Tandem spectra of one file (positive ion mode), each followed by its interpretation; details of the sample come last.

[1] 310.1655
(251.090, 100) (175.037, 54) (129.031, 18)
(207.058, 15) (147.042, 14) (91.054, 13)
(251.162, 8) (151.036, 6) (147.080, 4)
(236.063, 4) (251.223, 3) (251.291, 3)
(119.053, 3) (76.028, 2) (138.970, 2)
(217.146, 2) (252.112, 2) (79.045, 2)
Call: C16H24NO5, seen as [M]+; assigned to Sinapine, COc1cc(C=CC(=O)OCC[N+](C)(C)C)cc(OC)c1O. Likely class: Cinnamic acids and derivatives. This scan alone may not settle the call. Confidence 0.91. Retention time: 55 s.
Peaks:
91.054 = C7H7+ benzyl/tropylium
147.080 = C10H11O+
251.090 = C13H15O5+ from *CCOC(=O)C=Cc1cc(OC)c(O)c(OC)c1
251.162 = C15H23O3+ (CHNO2 lost)
Possible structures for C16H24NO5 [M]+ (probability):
Sinapine, COc1cc(C=CC(=O)OCC[N+](C)(C)C)cc(OC)c1O: 0.91
something else: 0.09

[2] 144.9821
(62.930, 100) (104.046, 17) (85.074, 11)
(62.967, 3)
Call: Ion formula probably C2H7ClO3P+. Some main peaks are unassigned, so the spectrum may be mixed. Retention time: 55 s.

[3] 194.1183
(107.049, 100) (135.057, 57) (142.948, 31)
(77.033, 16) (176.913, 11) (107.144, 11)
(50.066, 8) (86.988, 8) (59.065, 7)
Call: Ion formula probably C11H16NO2+. Retention time: 56 s.

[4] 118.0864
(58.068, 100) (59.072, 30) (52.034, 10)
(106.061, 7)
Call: Ion formula C5H12NO2+; adduct and structure open. Some main peaks are unassigned, so the spectrum may be mixed. Retention time: 60 s.

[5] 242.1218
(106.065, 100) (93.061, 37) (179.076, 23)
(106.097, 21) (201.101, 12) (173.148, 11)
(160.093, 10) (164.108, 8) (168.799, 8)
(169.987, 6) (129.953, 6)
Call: Ion C12H20NO2S+, likely [M+H]+ of C12H19NO2S; structure open. Confidence 0.71. Retention time: 60 s.
Peaks:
106.065 = C7H8N+
179.076 = C10H13NS+•

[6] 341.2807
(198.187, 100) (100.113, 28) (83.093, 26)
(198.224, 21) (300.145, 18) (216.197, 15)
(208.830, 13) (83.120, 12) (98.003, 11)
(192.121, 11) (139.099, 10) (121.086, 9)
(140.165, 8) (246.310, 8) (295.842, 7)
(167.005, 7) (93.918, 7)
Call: Ion formula C19H37N2O3+; adduct and structure open. Retention time: 61 s.

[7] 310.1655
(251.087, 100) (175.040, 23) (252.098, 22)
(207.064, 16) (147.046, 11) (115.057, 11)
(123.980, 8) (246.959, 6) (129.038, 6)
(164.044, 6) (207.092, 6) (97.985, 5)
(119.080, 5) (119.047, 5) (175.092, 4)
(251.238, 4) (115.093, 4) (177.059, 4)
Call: Ion formula C16H24NO5+; adduct and structure open. This scan alone may not settle the call. Some main peaks are unassigned, so the spectrum may be mixed. Retention time: 64 s.

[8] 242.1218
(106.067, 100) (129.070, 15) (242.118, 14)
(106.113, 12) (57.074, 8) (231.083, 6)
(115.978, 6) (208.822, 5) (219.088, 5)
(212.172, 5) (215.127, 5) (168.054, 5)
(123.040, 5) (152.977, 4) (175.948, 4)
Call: Ion formula probably C12H20NO2S+. This scan alone may not settle the call. Some main peaks are unassigned, so the spectrum may be mixed. Retention time: 71 s.

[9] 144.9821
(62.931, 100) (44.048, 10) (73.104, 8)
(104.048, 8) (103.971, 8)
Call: Ion formula probably C2H7ClO3P+. Some main peaks are unassigned, so the spectrum may be mixed. Retention time: 72 s.

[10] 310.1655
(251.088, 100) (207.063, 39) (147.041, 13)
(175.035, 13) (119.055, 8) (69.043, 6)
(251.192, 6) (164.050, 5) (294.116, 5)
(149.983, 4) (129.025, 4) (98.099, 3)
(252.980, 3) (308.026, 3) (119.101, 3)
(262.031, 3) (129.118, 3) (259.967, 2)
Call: Ion formula C16H24NO5+; adduct and structure open. This scan alone may not settle the call. Some main peaks are unassigned, so the spectrum may be mixed. Retention time: 72 s.

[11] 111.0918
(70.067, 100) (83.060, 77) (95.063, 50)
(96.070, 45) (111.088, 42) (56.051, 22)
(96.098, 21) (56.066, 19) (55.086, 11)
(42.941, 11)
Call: Ion formula C6H11N2+; adduct and structure open. This scan alone may not settle the call. Retention time: 75 s.

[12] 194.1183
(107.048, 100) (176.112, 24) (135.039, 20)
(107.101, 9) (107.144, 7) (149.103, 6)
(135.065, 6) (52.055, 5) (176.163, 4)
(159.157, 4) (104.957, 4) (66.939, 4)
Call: Ion formula probably C11H16NO2+. Confidence 0.88. Retention time: 75 s.
Peaks:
107.048 = C7H7O+ (C4H9NO lost)

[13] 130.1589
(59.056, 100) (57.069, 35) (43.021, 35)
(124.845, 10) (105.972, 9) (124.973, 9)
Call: Ion formula probably C8H20N+. Some main peaks are unassigned, so the spectrum may be mixed. Retention time: 78 s.

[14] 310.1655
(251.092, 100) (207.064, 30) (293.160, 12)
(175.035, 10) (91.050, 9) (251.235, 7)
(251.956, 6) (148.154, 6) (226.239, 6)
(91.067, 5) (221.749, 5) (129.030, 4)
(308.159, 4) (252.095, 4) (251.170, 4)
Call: Ion formula C16H24NO5+; adduct and structure open. Likely class: Cinnamic acids and derivatives. This scan alone may not settle the call. Confidence 0.92. Retention time: 80 s.
Peaks:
207.064 = C11H11O4+
251.092 = C13H15O5+ (C3H9N lost)
293.160 = C16H23NO4+•

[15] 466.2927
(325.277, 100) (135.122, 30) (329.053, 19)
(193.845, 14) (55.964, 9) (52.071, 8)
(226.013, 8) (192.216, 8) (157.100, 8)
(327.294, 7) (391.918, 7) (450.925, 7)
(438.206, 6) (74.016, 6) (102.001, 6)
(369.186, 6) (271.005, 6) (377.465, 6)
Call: Ion formula probably C22H45NO7P+. Retention time: 82 s.

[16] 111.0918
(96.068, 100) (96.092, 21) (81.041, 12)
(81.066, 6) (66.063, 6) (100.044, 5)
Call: Ion formula C6H11N2+; adduct and structure open. This scan alone may not settle the call. Confidence 0.98. Retention time: 83 s.

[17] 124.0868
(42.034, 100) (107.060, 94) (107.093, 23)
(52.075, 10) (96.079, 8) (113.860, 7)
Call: Losses from the precursor: NH3 to 107.060. Formula candidates: C6H10N3+ (score 0.91, explains 59%). Assuming C6H10N3+: peaks explained: 107.060 C6H7N2+, 42.034 C2H4N+. Retention time: 86 s.

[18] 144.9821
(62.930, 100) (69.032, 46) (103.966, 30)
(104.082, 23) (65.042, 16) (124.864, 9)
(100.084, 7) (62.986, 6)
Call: Likely inorganic or metal-containing ion. This scan alone may not settle the call. Confidence 0.74. Retention time: 89 s.

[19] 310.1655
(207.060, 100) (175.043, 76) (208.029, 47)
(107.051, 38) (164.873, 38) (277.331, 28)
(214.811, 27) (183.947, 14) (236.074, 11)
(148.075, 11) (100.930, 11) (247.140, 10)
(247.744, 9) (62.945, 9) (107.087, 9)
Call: Ion formula C16H24NO5+; adduct and structure open. This scan alone may not settle the call. Some main peaks are unassigned, so the spectrum may be mixed. Retention time: 98 s.

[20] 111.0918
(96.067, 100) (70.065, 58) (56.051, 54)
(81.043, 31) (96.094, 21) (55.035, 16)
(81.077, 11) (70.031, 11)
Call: Ion formula C6H11N2+; adduct and structure open. Some main peaks are unassigned, so the spectrum may be mixed. Retention time: 100 s.

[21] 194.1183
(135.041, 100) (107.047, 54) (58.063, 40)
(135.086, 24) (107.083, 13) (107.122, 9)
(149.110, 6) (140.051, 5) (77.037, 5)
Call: Ion formula C11H16NO2+; adduct and structure open. This scan alone may not settle the call. Some main peaks are unassigned, so the spectrum may be mixed. Retention time: 100 s.

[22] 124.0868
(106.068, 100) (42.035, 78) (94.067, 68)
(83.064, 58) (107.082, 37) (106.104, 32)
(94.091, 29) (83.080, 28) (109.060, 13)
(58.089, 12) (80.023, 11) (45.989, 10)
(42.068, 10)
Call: Low-mass fragments fit 80.023 C3H2N3+. Retention time: 111 s.

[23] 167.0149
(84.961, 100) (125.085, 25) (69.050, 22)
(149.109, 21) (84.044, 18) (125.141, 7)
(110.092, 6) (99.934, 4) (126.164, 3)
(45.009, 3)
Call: Likely inorganic or metal-containing ion. This scan alone may not settle the call. Confidence 0.78. Retention time: 113 s.

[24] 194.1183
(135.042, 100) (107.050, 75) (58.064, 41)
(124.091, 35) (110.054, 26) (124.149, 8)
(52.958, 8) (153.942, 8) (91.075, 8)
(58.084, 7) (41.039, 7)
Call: Ion formula C11H16NO2+; adduct and structure open. This scan alone may not settle the call. Some main peaks are unassigned, so the spectrum may be mixed. Retention time: 117 s.

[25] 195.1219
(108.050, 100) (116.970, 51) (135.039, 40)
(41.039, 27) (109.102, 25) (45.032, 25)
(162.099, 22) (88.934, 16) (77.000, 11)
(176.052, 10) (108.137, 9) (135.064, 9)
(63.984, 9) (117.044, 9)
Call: Low-mass fragments fit 109.102 C8H13+, 41.039 C3H5+. Retention time: 119 s.

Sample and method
Source: Arabidopsis thaliana
Method: Q-TOF positive MS/MS
Genotype: transgenic line 133 (introduced gene)
Data set: Metabolomics Workbench ST000320 - GNPS - Single treatment gene impact on Arabidopsis metabolites
